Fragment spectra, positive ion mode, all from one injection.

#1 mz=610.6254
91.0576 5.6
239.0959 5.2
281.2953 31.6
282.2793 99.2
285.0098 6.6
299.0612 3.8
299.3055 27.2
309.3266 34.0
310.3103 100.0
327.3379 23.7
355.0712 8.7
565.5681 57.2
Ion formula probably C38H80N3O2+. This ion alone may not settle the call. Elutes at 11.6 min.
Annotated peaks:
- 281.2953 = C18H37N2+
- 282.2793 = C18H36NO+
- 299.3055 = C18H39N2O+
- 309.3266 = C20H41N2+
- 310.3103 = C20H40NO+
- 327.3379 = C20H43N2O+
- 565.5681 = C36H73N2O2+ (C2H7N lost)

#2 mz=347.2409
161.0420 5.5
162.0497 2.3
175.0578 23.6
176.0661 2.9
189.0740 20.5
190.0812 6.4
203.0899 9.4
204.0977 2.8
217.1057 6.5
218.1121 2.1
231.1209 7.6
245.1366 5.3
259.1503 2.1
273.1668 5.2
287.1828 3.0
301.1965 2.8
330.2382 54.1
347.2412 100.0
Formula candidates: C22H35OS+ (91% of fragment height). Assuming C22H35OS+: fragments: 287.1828 C19H27S+, 273.1668 C18H25S+, 245.1366 C16H21S+, 231.1209 C15H19S+, 217.1057 C14H17S+, 203.0899 C13H15S+, 189.0740 C12H13S+, 175.0578 C11H11S+, 161.0420 C10H9S+. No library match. Elutes at 11.6 min.

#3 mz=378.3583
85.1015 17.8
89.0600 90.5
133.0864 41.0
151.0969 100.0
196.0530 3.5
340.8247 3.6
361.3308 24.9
[M+NH4]+ of C21H44O4; a weak lead is 2-[2-(2-pentadecoxyethoxy)ethoxy]ethanol, CCCCCCCCCCCCCCCOCCOCCOCCO or something close to it. Class: Organooxygen compounds. Elutes at 11.6 min.
Candidates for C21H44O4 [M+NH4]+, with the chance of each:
- 2-[2-(2-pentadecoxyethoxy)ethoxy]ethanol, CCCCCCCCCCCCCCCOCCOCCOCCO (66%)
- none of these (34%)
Annotated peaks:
- 85.1015 = C6H13+
- 151.0969 = C6H15O4+
- 361.3308 = C21H45O4+ (NH3 lost)

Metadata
Source given for the study: environmental samples
Acquired on: Q-Exactive
Study design: Non-targeted LC-MS/MS of dissolved organic matter extracts from seawater at a pier. Runs appear to cover different sample volumes or extraction amounts (100, 500, 1000, 1L1g) with five replicates each plus blanks.
Preparation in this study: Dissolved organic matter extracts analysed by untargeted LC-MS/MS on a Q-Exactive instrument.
Sample metadata: material: seawater dissolved organic matter extract; method: Q-Exactive LC-MS/MS
Project: DOM Scripps Pier - 02162016
